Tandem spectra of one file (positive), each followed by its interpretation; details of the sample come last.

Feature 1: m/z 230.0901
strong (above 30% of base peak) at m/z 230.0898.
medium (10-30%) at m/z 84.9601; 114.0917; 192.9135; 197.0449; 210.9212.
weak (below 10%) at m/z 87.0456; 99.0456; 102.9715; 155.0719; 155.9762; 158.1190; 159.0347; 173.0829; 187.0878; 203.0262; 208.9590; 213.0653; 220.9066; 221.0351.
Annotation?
The ion is C10H13N3NaO2+. This ion alone may not settle the call. Elutes at 1.4 min.

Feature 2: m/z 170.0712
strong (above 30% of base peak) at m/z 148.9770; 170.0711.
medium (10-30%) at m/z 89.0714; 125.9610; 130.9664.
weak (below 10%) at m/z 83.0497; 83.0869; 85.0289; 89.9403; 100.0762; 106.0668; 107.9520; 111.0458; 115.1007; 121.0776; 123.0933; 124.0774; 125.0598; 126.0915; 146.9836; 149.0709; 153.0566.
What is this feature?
Fragments with one fitting formula: 89.0714 C3H9N2O+. Elutes at 1.3 min.

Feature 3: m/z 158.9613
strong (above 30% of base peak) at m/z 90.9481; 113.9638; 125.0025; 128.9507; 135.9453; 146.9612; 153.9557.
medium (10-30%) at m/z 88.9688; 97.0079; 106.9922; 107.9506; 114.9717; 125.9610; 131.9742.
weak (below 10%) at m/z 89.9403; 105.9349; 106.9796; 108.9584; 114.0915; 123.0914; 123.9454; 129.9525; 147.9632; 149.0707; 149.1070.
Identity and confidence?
Reads as inorganic or metal-containing ion. Estimated probability 0.80. Elutes at 1.4 min.

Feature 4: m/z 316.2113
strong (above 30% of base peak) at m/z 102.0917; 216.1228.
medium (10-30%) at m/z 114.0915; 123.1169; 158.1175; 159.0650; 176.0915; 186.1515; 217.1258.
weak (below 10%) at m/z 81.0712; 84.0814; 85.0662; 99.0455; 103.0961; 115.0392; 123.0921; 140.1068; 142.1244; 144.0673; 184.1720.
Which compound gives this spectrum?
Formula candidates: C16H30NO5+ (67% of fragment height). The first would be C16H29NO5 as [M+H]+. If C16H30NO5+: fragment formulas: 216.1228 C10H18NO4+, 176.0915 C7H14NO4+, 159.0650 C7H11O4+, 158.1175 C8H16NO2+, 140.1068 C8H14NO+, 123.1169 C9H15+, 115.0392 C5H7O3+, 114.0915 C6H12NO+, 102.0917 C5H12NO+, 84.0814 C5H10N+. Elutes at 1.4 min.

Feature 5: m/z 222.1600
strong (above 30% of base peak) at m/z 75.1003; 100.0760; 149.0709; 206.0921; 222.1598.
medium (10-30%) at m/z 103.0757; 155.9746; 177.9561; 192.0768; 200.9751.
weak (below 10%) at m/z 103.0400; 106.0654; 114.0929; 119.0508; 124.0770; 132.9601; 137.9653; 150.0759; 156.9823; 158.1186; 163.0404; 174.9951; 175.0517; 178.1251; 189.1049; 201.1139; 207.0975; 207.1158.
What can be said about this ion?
C12H20N3O+; most likely C12H19N3O as [M+H]+. No structure assigned. Elutes at 1.3 min.

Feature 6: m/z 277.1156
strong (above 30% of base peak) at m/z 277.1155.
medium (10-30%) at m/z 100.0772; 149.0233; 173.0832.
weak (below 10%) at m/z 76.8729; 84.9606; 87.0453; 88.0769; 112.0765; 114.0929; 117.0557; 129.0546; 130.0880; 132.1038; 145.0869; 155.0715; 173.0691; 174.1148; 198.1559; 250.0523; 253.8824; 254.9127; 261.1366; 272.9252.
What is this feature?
The ion is C12H18N2NaO4+. This ion alone may not settle the call. Estimated probability 0.97. Elutes at 1.2 min.
Peak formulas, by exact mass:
m/z 87.0453 C4H7O2+
m/z 88.0769 C4H10NO+
m/z 112.0765 C6H10NO+
m/z 117.0557 C5H9O3+
m/z 129.0546 C6H9O3+
m/z 145.0869 C7H13O3+
m/z 149.0233 C8H5O3+
m/z 174.1148 C11H14N2+•
m/z 277.1155 C12H18N2NaO4+ (precursor)

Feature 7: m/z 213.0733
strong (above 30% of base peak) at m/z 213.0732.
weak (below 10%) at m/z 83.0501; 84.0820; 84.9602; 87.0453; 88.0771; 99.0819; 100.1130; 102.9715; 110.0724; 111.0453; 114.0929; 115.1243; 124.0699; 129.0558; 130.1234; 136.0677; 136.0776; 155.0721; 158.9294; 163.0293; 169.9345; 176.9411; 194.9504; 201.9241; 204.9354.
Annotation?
Fragments with one fitting formula: 129.0558 C6H9O3+, 87.0453 C4H7O2+, 83.0501 C5H7O+. Elutes at 1.3 min.

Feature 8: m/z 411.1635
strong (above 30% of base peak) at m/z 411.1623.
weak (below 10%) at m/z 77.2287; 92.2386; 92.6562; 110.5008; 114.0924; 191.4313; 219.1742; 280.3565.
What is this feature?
Tentative composition C18H28NaO9+. This ion alone may not settle the call. Elutes at 1.2 min.

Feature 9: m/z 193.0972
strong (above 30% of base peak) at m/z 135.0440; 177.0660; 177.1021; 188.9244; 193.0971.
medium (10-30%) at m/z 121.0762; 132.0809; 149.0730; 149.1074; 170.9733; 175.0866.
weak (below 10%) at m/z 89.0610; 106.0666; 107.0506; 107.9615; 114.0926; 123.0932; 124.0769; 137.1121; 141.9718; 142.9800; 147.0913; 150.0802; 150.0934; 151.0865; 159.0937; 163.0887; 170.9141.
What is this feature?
The ion is C10H13N2O2+. Elutes at 1.3 min.

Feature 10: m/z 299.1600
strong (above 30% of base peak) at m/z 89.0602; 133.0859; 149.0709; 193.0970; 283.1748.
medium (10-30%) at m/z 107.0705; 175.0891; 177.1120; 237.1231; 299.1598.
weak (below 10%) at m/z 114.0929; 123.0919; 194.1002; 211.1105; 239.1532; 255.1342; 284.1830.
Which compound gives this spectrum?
Tentative composition C14H23N2O5+. This scan alone may not settle the call. Estimated probability 0.80. Elutes at 1.4 min.
Peak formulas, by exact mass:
m/z 89.0602 C4H9O2+
m/z 107.0705 C4H11O3+
m/z 123.0919 C7H11N2+
m/z 133.0859 C6H13O3+
m/z 149.0709 C8H9N2O+
m/z 177.1120 C8H17O4+
m/z 193.0970 C10H13N2O2+
m/z 237.1231 C12H17N2O3+ loss of C2H6O2
m/z 255.1342 C12H19N2O4+ loss of C2H4O
m/z 299.1598 C14H23N2O5+ (precursor)

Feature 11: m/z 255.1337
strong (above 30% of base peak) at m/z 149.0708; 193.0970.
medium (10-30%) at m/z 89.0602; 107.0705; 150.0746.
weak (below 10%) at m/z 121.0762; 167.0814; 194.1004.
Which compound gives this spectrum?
Tentatively Cc1ccc(NC(=O)OCCOCCO)cc1N or a related isomer (C12H18N2O4, [M+H]+). Estimated probability 0.51. Elutes at 1.3 min.
Chance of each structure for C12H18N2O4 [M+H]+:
39% Cc1ccc(NC(=O)OCCOCCO)cc1N
21% Cc1ccc(N)cc1NC(=O)OCCOCCO
15% Cc1c(N)cccc1NC(=O)OCCOCCO
25% none of these
Peak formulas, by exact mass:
m/z 89.0602 C4H9O2+
m/z 107.0705 C4H11O3+
m/z 121.0762 C7H9N2+
m/z 149.0708 C8H9N2O+
m/z 167.0814 C8H11N2O2+ loss of C4H8O2
m/z 193.0970 C10H13N2O2+ loss of C2H6O2

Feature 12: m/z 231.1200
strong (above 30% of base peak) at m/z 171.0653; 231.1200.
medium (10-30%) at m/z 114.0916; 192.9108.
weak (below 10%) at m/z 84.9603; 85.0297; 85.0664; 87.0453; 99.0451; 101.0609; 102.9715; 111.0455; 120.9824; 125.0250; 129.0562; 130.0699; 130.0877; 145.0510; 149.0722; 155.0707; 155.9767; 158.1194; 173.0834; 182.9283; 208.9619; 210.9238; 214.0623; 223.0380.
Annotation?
Tentative composition C9H20NaO5+. This scan alone may not settle the call. Elutes at 1.3 min.

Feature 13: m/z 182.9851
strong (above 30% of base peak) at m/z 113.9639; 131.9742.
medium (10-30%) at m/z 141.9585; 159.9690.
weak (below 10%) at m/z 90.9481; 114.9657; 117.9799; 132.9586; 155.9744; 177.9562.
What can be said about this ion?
Reads as inorganic or metal-containing ion. Estimated probability 0.80. Elutes at 1.4 min.

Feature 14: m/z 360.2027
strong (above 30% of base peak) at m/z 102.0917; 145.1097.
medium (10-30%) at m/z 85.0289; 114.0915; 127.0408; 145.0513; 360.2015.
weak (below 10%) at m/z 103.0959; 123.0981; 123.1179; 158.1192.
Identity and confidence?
Tentative composition C17H30NO7+. This scan alone may not settle the call. Estimated probability 0.77. Elutes at 1.2 min.
Peak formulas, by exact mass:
m/z 85.0289 C4H5O2+
m/z 102.0917 C5H12NO+
m/z 114.0915 C6H12NO+
m/z 123.1179 C9H15+
m/z 360.2015 C17H30NO7+ (precursor)

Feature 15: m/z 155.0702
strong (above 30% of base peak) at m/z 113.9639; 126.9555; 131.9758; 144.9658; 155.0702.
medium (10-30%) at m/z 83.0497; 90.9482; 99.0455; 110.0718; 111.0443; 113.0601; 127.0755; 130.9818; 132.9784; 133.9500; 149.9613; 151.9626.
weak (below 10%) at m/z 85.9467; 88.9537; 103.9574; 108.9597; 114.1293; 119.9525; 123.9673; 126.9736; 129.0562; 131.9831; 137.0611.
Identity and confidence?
Tentative composition C8H11O3+. This scan alone may not settle the call. Some main peaks are unassigned, so the spectrum may be mixed. Elutes at 1.3 min.

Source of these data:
Organism: Homo sapiens
Acquired on: Q Exactive
Preparation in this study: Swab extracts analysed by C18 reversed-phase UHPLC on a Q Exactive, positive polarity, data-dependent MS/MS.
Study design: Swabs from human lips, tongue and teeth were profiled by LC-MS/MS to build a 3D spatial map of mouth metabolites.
Material: mouth swab
Method: C18 RP-UHPLC, Q Exactive, positive mode
Dataset: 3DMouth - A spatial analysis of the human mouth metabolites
Keywords: Human, Swab, Mouth, Teeth
MassIVE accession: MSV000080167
